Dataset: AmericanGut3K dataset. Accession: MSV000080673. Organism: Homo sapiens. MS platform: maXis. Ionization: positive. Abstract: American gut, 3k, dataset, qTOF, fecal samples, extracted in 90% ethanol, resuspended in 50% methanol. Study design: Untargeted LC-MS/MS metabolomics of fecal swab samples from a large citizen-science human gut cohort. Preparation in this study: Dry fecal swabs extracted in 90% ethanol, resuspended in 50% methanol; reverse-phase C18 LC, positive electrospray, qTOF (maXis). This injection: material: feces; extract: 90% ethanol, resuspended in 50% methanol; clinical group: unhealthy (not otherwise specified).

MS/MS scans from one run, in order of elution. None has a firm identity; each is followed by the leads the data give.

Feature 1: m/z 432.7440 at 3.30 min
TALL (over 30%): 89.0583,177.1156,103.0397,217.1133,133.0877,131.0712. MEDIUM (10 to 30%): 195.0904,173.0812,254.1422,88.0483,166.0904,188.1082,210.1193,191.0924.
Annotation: Small ions: 103.0397 C4H7O3+. Formula: undetermined. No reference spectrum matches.

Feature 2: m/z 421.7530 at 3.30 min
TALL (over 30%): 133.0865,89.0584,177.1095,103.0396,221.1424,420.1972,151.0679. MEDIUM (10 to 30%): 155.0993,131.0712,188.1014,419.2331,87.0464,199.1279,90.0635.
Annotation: Small ions: 103.0396 C4H7O3+. Formula: undetermined. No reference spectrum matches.

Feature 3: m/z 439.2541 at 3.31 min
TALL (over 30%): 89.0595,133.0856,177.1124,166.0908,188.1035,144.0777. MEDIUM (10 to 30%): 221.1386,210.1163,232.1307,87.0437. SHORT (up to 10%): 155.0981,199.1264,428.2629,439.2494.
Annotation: Small ions: 89.0595 C4H9O2+, 87.0437 C4H7O2+. Formula: undetermined. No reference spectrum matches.

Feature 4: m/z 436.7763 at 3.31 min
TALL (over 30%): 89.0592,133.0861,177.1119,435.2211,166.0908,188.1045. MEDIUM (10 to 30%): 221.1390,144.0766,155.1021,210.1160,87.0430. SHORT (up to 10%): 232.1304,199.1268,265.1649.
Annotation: Small ions: 89.0592 C4H9O2+, 87.0430 C4H7O2+. Formula: undetermined. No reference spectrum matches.

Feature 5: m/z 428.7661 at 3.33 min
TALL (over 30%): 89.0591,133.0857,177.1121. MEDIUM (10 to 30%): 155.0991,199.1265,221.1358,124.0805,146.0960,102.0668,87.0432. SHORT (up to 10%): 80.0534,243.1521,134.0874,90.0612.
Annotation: Small ions: 146.0960 C10H12N+, 89.0591 C4H9O2+, 87.0432 C4H7O2+. Formula: undetermined. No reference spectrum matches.

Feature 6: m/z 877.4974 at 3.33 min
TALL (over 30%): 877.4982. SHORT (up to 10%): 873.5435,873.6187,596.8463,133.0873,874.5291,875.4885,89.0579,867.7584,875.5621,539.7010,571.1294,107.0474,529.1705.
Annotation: Tentative composition C38H78NaO20+. Another ion of the same compound would help confirm this.

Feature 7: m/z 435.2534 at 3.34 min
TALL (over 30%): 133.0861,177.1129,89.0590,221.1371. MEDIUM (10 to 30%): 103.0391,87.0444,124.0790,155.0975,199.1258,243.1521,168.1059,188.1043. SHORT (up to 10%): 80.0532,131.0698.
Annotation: Small ions: 103.0391 C4H7O3+, 89.0590 C4H9O2+, 87.0444 C4H7O2+. Formula: undetermined. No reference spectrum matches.

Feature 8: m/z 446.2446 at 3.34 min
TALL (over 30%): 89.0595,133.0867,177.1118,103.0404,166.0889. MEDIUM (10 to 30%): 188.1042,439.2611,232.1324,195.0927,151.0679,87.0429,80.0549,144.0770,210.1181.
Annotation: Reads as magnesium adduct ion (MgC14H38N4O10+).

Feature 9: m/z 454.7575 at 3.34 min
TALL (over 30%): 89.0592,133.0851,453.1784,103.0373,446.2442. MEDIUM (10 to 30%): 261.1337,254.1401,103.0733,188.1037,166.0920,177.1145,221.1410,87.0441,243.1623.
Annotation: Small ions: 89.0592 C4H9O2+, 87.0441 C4H7O2+. Formula: undetermined. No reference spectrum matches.

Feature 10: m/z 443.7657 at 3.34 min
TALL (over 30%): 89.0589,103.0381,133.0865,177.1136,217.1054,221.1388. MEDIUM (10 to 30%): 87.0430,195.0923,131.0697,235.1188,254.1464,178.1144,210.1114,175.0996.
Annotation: Small ions: 103.0381 C4H7O3+, 89.0589 C4H9O2+, 87.0430 C4H7O2+. Formula: undetermined. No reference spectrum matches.

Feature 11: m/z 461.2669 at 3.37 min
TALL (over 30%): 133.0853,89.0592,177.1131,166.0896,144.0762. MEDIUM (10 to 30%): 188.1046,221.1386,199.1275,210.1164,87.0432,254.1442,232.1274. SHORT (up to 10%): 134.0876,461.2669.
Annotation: Small ions: 89.0592 C4H9O2+, 87.0432 C4H7O2+. Formula: undetermined. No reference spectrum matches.

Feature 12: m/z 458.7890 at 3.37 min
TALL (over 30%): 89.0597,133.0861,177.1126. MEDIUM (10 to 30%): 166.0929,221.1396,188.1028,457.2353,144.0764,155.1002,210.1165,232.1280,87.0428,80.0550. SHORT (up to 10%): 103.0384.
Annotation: Small ions: 103.0384 C4H7O3+, 89.0597 C4H9O2+. Formula: undetermined. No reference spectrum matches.

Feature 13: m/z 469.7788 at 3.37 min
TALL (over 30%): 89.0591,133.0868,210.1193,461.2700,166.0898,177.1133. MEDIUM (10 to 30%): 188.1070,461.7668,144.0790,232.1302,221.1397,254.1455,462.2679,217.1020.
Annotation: Small ions: 89.0591 C4H9O2+. Formula: undetermined. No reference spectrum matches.

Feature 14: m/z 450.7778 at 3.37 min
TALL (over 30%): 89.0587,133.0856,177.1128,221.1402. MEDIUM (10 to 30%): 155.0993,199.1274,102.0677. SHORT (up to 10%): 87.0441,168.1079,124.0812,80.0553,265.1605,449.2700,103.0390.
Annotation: Small ions: 103.0390 C4H7O3+, 89.0587 C4H9O2+, 87.0441 C4H7O2+. Formula: undetermined. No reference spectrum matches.

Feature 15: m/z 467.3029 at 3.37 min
TALL (over 30%): 133.0861,89.0601,221.1387,465.2462,188.1041,166.0897. MEDIUM (10 to 30%): 144.0755,461.2711,173.0820,103.0394 [C4H7O3+],177.1139,254.1441,239.1183,465.7508.
Annotation: Tentative composition C26H43O7+. A better scan would help confirm this.
